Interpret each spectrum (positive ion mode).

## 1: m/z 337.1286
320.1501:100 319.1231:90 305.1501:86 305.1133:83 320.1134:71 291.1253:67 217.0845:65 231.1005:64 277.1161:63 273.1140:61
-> Best ion formula, uncertain: C17H21O7+. This scan alone may not settle the call. tR 292 s.

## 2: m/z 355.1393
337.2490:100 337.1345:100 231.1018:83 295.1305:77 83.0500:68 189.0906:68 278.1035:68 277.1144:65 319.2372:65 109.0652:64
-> C17H23O8+; most likely C17H22O8 as [M+H]+. No structure assigned. Estimated probability 0.95. tR 291 s.
Annotated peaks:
  m/z 231.1018 C14H15O3+
  m/z 189.0906 C12H13O2+
  m/z 109.0652 C7H9O+
  m/z 83.0500 C5H7O+

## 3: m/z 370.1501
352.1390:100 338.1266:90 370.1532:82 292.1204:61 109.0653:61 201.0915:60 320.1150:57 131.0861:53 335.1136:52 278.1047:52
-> Best ion formula, uncertain: C17H24NO8+. Estimated probability 0.56. tR 276 s.
Annotated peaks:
  m/z 370.1532 C17H24NO8+ precursor
  m/z 352.1390 C17H22NO7+ (loss of H2O)
  m/z 335.1136 C17H19O7+ (loss of H2O + NH3)
  m/z 320.1150 C16H18NO6+ (loss of CH6O2)
  m/z 201.0915 C13H13O2+
  m/z 131.0861 C10H11+
  m/z 109.0653 C7H9O+

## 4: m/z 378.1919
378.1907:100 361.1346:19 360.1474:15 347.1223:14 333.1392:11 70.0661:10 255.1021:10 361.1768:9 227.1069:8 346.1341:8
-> Best ion formula, uncertain: C20H28NO6+. This scan alone may not settle the call. tR 273 s.

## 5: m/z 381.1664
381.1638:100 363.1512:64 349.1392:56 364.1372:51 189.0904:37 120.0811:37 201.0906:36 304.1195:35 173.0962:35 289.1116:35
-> Best ion formula, uncertain: C18H25N2O7+. This ion alone may not settle the call. tR 290 s.

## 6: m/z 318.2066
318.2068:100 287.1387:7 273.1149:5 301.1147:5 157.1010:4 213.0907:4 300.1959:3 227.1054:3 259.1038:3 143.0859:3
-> Best ion formula, uncertain: C19H28NO3+. Estimated probability 0.82. tR 276 s.
Annotated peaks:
  m/z 318.2068 C19H28NO3+ precursor
  m/z 300.1959 C19H26NO2+ (loss of H2O)
  m/z 157.1010 C12H13+
  m/z 143.0859 C11H11+

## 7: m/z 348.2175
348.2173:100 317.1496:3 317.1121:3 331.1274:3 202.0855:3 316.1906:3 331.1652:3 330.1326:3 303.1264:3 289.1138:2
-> Best ion formula, uncertain: C20H30NO4+. tR 288 s.

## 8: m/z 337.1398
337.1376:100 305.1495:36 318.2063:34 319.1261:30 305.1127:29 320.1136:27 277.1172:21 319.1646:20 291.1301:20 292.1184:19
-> Best ion formula, uncertain: C16H21N2O6+. tR 269 s.

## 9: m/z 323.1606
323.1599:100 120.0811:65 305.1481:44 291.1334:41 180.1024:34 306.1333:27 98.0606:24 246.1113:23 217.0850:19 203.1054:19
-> Best ion formula, uncertain: C16H23N2O5+. Estimated probability 0.82. tR 295 s.
Annotated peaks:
  m/z 323.1599 C16H23N2O5+ precursor
  m/z 180.1024 C10H14NO2+
  m/z 120.0811 C8H10N+
  m/z 98.0606 C5H8NO+

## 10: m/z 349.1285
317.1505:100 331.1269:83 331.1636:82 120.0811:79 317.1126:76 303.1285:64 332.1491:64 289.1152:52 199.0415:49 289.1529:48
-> Likely metal adduct ion. Estimated probability 0.52. tR 271 s.

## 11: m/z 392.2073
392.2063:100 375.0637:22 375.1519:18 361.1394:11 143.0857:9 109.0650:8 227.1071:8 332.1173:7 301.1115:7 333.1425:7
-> Low-mass fragments fit 143.0857 C11H11+, 109.0650 C7H9O+. tR 279 s.

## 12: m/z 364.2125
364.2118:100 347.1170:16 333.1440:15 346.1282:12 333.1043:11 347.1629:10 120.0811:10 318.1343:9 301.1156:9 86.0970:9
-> Likely calcium adduct ion: CaC14H34N3O5+. Estimated probability 0.62. tR 288 s.

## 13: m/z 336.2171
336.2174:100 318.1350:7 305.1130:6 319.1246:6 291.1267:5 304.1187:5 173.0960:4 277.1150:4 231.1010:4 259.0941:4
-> Best ion formula, uncertain: C19H30NO4+. tR 292 s.

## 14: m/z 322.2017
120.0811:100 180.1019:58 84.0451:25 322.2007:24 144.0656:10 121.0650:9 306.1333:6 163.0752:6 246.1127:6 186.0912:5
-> C18H28NO4+; most likely C18H27NO4 as [M+H]+. No structure assigned. Class: Carboxylic acids and derivatives. Estimated probability 0.87. tR 277 s.
Annotated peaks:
  m/z 322.2007 C18H28NO4+ precursor
  m/z 180.1019 C10H14NO2+
  m/z 163.0752 C10H11O2+
  m/z 144.0656 C6H10NO3+
  m/z 121.0650 C8H9O+
  m/z 120.0811 C8H10N+
  m/z 84.0451 C4H6NO+

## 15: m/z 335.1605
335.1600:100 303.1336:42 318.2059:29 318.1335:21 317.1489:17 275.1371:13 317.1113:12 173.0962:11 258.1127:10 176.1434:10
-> Best ion formula, uncertain: C17H23N2O5+. This scan alone may not settle the call. tR 270 s.

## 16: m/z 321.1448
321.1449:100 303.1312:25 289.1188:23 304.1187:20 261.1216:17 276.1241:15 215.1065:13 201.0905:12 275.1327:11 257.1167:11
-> Best ion formula, uncertain: C16H21N2O5+. Estimated probability 0.77. tR 274 s.
Ranked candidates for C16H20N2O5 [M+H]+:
  CC1CCC2C(OC(=O)C23CCN=N3)C(C)(O)C12C=CC(=O)O2, p=6%
  CC1CCC2C(OC(=O)C23CCN=N3)C2(C)OC(=O)C=CC12O, p=5%
  not listed, p=89%
Annotated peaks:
  m/z 321.1449 C16H21N2O5+ precursor
  m/z 304.1187 C16H18NO5+ (loss of NH3)
  m/z 289.1188 C15H17N2O4+ (loss of CH4O)
  m/z 276.1241 C15H18NO4+ (loss of CH3NO)
  m/z 215.1065 C14H15O2+

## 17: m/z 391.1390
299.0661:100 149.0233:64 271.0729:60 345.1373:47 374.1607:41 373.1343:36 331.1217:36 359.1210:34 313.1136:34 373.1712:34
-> Unassigned. tR 277 s.

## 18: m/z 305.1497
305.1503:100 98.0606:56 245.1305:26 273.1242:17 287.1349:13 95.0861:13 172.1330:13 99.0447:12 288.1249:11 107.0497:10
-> Best ion formula, uncertain: C16H21N2O4+. Estimated probability 0.68. tR 289 s.
Annotated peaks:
  m/z 305.1503 C16H21N2O4+ precursor
  m/z 288.1249 C16H18NO4+ (loss of NH3)
  m/z 273.1242 C15H17N2O3+ (loss of CH4O)
  m/z 107.0497 C7H7O+
  m/z 99.0447 C5H7O2+
  m/z 98.0606 C5H8NO+
  m/z 95.0861 C7H11+

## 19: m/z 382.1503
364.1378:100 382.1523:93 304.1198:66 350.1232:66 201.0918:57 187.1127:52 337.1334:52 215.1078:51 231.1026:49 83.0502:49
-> Likely calcium adduct ion: CaC13H27N4O5Na+. Estimated probability 0.59. tR 288 s.

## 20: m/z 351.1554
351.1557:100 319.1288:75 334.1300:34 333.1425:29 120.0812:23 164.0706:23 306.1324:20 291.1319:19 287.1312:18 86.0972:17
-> Best ion formula, uncertain: C17H23N2O6+. Estimated probability 0.67. tR 277 s.
Annotated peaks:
  m/z 351.1557 C17H23N2O6+ precursor
  m/z 334.1300 C17H20NO6+ (loss of NH3)
  m/z 319.1288 C16H19N2O5+ (loss of CH4O)
  m/z 164.0706 C9H10NO2+
  m/z 120.0812 C8H10N+
  m/z 86.0972 C5H12N+

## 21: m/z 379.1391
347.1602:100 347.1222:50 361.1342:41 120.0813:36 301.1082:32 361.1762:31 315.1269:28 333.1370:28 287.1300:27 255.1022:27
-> Low-mass fragments fit 120.0813 C8H10N+. tR 291 s.

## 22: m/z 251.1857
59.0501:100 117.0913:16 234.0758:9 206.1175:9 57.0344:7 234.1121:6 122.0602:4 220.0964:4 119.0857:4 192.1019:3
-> [M+H]+ of C12H26O5; best candidate, uncertain: Tetrapropylene glycol, CC(O)COC(C)COC(C)COC(C)CO. Estimated probability 0.69. tR 284 s.
Ranked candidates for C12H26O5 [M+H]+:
  Tetrapropylene glycol, CC(O)COC(C)COC(C)COC(C)CO, p=69%
  CC(O)COC(C)COCC(C)OCC(C)O, p=5%
  not listed, p=26%
Annotated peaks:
  m/z 117.0913 C6H13O2+
  m/z 59.0501 C3H7O+
  m/z 57.0344 C3H5O+

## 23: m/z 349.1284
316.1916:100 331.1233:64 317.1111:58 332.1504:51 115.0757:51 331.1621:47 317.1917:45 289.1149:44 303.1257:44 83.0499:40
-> Low-mass fragments fit 115.0757 C6H11O2+, 83.0499 C5H7O+. tR 296 s.

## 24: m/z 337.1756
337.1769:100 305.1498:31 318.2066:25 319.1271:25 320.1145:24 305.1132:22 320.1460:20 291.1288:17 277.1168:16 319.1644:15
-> Best ion formula, uncertain: C17H25N2O5+. This scan alone may not settle the call. Estimated probability 0.71. tR 269 s.
Annotated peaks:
  m/z 337.1769 C17H25N2O5+ precursor
  m/z 305.1498 C16H21N2O4+ (loss of CH4O)

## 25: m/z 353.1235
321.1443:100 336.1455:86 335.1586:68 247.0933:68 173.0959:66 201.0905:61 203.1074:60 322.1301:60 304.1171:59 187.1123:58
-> C17H21O8+; most likely C17H20O8 as [M+H]+. No structure assigned. tR 290 s.

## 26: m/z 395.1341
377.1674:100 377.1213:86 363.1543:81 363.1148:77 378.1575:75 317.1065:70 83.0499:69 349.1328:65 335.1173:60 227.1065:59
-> Best ion formula, uncertain: C19H23O9+. This scan alone may not settle the call. Estimated probability 0.78. tR 282 s.
Annotated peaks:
  m/z 227.1065 C15H15O2+
  m/z 83.0499 C5H7O+

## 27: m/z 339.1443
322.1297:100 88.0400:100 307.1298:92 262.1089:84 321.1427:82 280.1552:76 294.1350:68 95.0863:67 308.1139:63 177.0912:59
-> Best ion formula, uncertain: C17H23O7+. tR 288 s.

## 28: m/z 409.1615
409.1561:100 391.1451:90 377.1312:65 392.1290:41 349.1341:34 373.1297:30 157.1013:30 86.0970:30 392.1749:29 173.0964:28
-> Low-mass fragments fit 157.1013 C12H13+, 86.0970 C5H12N+. tR 271 s.

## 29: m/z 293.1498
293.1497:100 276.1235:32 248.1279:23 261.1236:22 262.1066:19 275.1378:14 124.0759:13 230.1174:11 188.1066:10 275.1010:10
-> C15H21N2O4+; most likely C15H20N2O4 as [M+H]+. No structure assigned. Estimated probability 0.83. tR 282 s.
Ranked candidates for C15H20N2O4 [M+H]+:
  Epiderstatin, CC1CC(C)C(O)=NC1=CC(=O)CC1CC(=O)N=C(O)C1, p=13%
  Bripiodionen, CC(C)C1OC(=C2C(=O)C(CC(N)=O)N=C2O)C=CC1C, p=10%
  not listed, p=77%
Annotated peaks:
  m/z 293.1497 C15H21N2O4+ precursor
  m/z 276.1235 C15H18NO4+ (loss of NH3)
  m/z 261.1236 C14H17N2O3+ (loss of CH4O)
  m/z 248.1279 C14H18NO3+ (loss of CH3NO)
  m/z 230.1174 C14H16NO2+ (loss of CH5NO2)
  m/z 188.1066 C12H14NO+
  m/z 124.0759 C7H10NO+

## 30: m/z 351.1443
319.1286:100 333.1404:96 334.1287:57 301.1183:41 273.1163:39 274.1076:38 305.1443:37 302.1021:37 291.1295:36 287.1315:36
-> Not annotated. tR 290 s.

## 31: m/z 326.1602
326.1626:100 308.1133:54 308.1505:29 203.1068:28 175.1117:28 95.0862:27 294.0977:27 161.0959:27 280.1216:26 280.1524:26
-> C16H24NO6+; most likely C16H23NO6 as [M+H]+. No structure assigned. Estimated probability 0.83. tR 276 s.
Annotated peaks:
  m/z 326.1626 C16H24NO6+ precursor
  m/z 308.1505 C16H22NO5+ (loss of H2O)
  m/z 203.1068 C13H15O2+
  m/z 175.1117 C12H15O+
  m/z 161.0959 C11H13O+
  m/z 95.0862 C7H11+

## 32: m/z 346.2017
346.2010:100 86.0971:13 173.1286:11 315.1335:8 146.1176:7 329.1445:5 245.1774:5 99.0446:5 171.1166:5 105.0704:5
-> Best ion formula, uncertain: C20H28NO4+. Estimated probability 0.72. tR 295 s.
Annotated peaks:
  m/z 346.2010 C20H28NO4+ precursor
  m/z 245.1774 C16H23NO+•
  m/z 171.1166 C13H15+
  m/z 146.1176 C7H16NO2+
  m/z 105.0704 C8H9+
  m/z 99.0446 C5H7O2+
  m/z 86.0971 C5H12N+

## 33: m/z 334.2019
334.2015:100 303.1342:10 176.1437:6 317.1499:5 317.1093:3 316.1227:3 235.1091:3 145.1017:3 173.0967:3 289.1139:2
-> Best ion formula, uncertain: C19H28NO4+. Estimated probability 0.87. tR 271 s.
Annotated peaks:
  m/z 334.2015 C19H28NO4+ precursor
  m/z 176.1437 C12H18N+
  m/z 173.0967 C12H13O+
  m/z 145.1017 C11H13+

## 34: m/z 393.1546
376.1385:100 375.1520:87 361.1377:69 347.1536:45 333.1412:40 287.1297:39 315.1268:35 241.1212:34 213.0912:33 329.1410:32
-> Losses from the precursor: C6H12O6 to 213.0912. tR 287 s.

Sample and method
Listed for the study as a whole: Synechococcus, environmental samples
Acquired on: Q Exactive
Method: Pos mode, MS2
Project: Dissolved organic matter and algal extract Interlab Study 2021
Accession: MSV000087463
